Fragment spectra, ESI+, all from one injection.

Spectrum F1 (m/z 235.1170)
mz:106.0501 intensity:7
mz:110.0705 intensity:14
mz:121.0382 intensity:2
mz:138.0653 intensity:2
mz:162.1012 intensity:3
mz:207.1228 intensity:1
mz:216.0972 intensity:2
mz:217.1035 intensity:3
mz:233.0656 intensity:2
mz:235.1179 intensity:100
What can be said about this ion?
Tentatively Cyclo(his-pro), O=C1C(Cc2cnc[nH]2)N=C(O)C2CCCN12 (C11H14N4O2, [M+H]+). Retention 17 s.
Candidates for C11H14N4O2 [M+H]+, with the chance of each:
- Cyclo(his-pro), O=C1C(Cc2cnc[nH]2)N=C(O)C2CCCN12: 0.57
- something else: 0.43

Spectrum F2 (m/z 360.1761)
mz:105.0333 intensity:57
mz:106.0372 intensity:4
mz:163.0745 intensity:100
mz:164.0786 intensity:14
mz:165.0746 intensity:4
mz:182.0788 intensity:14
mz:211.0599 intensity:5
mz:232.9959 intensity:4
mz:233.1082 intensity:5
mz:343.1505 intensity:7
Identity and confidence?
[M+NH4]+ of C20H22O5; a weak lead is Di(propylene glycol) dibenzoate, CC(COCC(C)OC(=O)c1ccccc1)OC(=O)c1ccccc1 or something close to it. A better scan would help confirm this. Retention 23 s.
Candidates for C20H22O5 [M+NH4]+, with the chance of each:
- Di(propylene glycol) dibenzoate, CC(COCC(C)OC(=O)c1ccccc1)OC(=O)c1ccccc1: 0.23
- 2-(2-benzoyloxypropoxy)propyl benzoate, CC(COC(=O)c1ccccc1)OCC(C)OC(=O)c1ccccc1: 0.08
- 2-(1-benzoyloxypropan-2-yloxy)propyl benzoate, CC(COC(=O)c1ccccc1)OC(C)COC(=O)c1ccccc1: 0.07
- 3-(3-benzoyloxypropoxy)propyl benzoate, O=C(OCCCOCCCOC(=O)c1ccccc1)c1ccccc1: 0.06
- something else: 0.56

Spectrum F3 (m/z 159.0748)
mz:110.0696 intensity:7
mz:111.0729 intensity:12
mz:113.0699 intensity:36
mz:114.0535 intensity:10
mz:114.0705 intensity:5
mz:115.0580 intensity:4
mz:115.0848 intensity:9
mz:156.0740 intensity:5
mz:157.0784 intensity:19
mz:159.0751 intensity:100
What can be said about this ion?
Tentative composition C6H11N2O3+. Retention 18 s.

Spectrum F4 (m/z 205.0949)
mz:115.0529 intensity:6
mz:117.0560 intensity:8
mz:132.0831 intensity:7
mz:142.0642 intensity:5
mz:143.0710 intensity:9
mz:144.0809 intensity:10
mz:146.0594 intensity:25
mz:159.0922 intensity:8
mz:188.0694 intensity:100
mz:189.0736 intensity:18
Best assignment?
[M+H]+ of C11H12N2O2, probably Tryptophan, NC(Cc1c[nH]c2ccccc12)C(=O)O. Class: Indoles and derivatives. Retention 61 s.
Candidates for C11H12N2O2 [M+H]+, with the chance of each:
- Tryptophan, NC(Cc1c[nH]c2ccccc12)C(=O)O: 0.80
- something else: 0.20

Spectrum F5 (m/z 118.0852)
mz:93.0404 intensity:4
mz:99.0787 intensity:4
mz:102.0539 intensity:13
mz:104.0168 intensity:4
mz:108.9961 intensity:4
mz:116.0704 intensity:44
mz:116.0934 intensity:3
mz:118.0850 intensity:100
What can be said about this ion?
The ion is C5H12NO2+. Retention 20 s.

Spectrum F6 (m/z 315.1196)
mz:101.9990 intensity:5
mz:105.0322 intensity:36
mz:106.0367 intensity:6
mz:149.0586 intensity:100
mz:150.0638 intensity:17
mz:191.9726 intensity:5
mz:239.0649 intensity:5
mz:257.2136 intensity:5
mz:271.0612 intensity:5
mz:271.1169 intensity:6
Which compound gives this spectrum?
[M+H]+ of C18H18O5, probably Diethylene glycol dibenzoate, O=C(OCCOCCOC(=O)c1ccccc1)c1ccccc1. A better scan would help confirm this. Retention 1 s.
Candidates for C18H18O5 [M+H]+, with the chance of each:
- Diethylene glycol dibenzoate, O=C(OCCOCCOC(=O)c1ccccc1)c1ccccc1: 0.77
- something else: 0.23

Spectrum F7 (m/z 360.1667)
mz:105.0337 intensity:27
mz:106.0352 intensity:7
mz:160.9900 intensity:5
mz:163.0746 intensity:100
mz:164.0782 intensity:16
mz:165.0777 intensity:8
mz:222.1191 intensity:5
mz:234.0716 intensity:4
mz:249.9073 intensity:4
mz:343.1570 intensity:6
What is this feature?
Ion C16H26NO8+, likely [M+NH4]+ of C16H22O8; structure open. A better scan would help confirm this. Retention 2 s.

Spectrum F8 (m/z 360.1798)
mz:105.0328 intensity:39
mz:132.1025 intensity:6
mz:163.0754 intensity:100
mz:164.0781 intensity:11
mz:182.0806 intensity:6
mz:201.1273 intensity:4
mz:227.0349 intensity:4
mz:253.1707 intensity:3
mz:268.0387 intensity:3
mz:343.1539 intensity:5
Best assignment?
[M+NH4]+ of C20H22O5; probably Di(propylene glycol) dibenzoate, CC(COCC(C)OC(=O)c1ccccc1)OC(=O)c1ccccc1 or a near isomer. Class: Benzene and substituted derivatives. Retention 25 s.
Candidates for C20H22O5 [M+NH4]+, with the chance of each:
- Di(propylene glycol) dibenzoate, CC(COCC(C)OC(=O)c1ccccc1)OC(=O)c1ccccc1: 0.29
- 2-(2-benzoyloxypropoxy)propyl benzoate, CC(COC(=O)c1ccccc1)OCC(C)OC(=O)c1ccccc1: 0.14
- 2-(1-benzoyloxypropan-2-yloxy)propyl benzoate, CC(COC(=O)c1ccccc1)OC(C)COC(=O)c1ccccc1: 0.06
- 3-(3-benzoyloxypropoxy)propyl benzoate, O=C(OCCCOCCCOC(=O)c1ccccc1)c1ccccc1: 0.04
- something else: 0.47

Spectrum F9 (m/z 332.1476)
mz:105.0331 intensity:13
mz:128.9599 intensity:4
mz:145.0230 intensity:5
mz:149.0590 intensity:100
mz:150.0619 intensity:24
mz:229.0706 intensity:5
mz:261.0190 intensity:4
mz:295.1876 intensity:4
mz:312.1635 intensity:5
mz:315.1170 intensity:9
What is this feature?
[M+NH4]+ of C18H18O5; a weak lead is Diethylene glycol dibenzoate, O=C(OCCOCCOC(=O)c1ccccc1)c1ccccc1 or something close to it. Retention 2 s.
Candidates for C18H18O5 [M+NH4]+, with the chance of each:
- Diethylene glycol dibenzoate, O=C(OCCOCCOC(=O)c1ccccc1)c1ccccc1: 0.45
- something else: 0.55

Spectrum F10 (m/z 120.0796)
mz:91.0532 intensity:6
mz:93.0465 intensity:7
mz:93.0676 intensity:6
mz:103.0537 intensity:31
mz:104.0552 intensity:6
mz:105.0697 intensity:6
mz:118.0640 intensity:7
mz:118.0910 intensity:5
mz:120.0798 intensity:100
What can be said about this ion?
Tentative composition C8H10N+. A better scan would help confirm this. Retention 28 s.

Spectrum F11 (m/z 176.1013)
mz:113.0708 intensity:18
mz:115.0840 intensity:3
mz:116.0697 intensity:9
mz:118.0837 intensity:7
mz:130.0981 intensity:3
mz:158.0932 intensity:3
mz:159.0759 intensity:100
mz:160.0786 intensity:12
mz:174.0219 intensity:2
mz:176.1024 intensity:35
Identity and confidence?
Peaks explained: 159.0759 C6H11N2O3+, 116.0697 C5H10NO2+, 113.0708 C5H9N2O+. [M+H]+ of C6H13N3O3, probably Citrulline, NC(=O)NCCCC(N)C(=O)O. Class: Carboxylic acids and derivatives. Retention 16 s.
Candidates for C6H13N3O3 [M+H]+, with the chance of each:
- Citrulline, NC(=O)NCCCC(N)C(=O)O: 0.88
- something else: 0.12

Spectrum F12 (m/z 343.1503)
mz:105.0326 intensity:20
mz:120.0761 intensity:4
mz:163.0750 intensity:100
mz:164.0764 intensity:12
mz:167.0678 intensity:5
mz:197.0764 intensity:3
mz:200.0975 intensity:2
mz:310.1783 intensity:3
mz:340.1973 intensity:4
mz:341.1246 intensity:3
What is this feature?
[M+H]+ of C20H22O5; a weak lead is Di(propylene glycol) dibenzoate, CC(COCC(C)OC(=O)c1ccccc1)OC(=O)c1ccccc1 or something close to it. A better scan would help confirm this. Retention 39 s.
Candidates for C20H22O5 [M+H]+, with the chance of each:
- Di(propylene glycol) dibenzoate, CC(COCC(C)OC(=O)c1ccccc1)OC(=O)c1ccccc1: 0.35
- 3-(3-benzoyloxypropoxy)propyl benzoate, O=C(OCCCOCCCOC(=O)c1ccccc1)c1ccccc1: 0.07
- 2-(2-benzoyloxypropoxy)propyl benzoate, CC(COC(=O)c1ccccc1)OCC(C)OC(=O)c1ccccc1: 0.07
- something else: 0.51

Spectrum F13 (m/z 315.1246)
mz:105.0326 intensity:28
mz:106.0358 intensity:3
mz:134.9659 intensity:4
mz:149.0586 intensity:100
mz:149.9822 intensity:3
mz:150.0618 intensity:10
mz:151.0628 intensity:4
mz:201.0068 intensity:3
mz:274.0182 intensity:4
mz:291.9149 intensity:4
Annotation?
[M+H]+ of C18H18O5, probably Diethylene glycol dibenzoate, O=C(OCCOCCOC(=O)c1ccccc1)c1ccccc1. A better scan would help confirm this. Retention 8 s.
Candidates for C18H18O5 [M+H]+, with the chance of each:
- Diethylene glycol dibenzoate, O=C(OCCOCCOC(=O)c1ccccc1)c1ccccc1: 0.83
- something else: 0.17

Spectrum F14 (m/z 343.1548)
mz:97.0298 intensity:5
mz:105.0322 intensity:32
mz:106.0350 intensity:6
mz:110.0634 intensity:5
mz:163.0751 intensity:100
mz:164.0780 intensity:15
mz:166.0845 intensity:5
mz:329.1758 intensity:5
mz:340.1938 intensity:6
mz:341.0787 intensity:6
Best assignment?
[M+H]+ of C20H22O5; a weak lead is Di(propylene glycol) dibenzoate, CC(COCC(C)OC(=O)c1ccccc1)OC(=O)c1ccccc1 or something close to it. A better scan would help confirm this. Retention 40 s.
Candidates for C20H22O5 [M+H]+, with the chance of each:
- Di(propylene glycol) dibenzoate, CC(COCC(C)OC(=O)c1ccccc1)OC(=O)c1ccccc1: 0.35
- 3-(3-benzoyloxypropoxy)propyl benzoate, O=C(OCCCOCCCOC(=O)c1ccccc1)c1ccccc1: 0.07
- 2-(2-benzoyloxypropoxy)propyl benzoate, CC(COC(=O)c1ccccc1)OCC(C)OC(=O)c1ccccc1: 0.07
- something else: 0.51

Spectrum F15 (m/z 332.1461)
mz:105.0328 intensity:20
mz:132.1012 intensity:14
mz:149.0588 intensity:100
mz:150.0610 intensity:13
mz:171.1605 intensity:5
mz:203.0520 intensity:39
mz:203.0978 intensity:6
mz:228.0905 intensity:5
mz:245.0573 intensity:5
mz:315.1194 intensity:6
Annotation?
Tentative composition C18H22NO5+. A better scan would help confirm this. Retention 23 s.

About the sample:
Organism or sample type: Homo sapiens
MS platform: maXis
Preparation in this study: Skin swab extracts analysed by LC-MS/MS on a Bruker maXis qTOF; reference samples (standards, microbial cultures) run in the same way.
Material: skin swab
Title: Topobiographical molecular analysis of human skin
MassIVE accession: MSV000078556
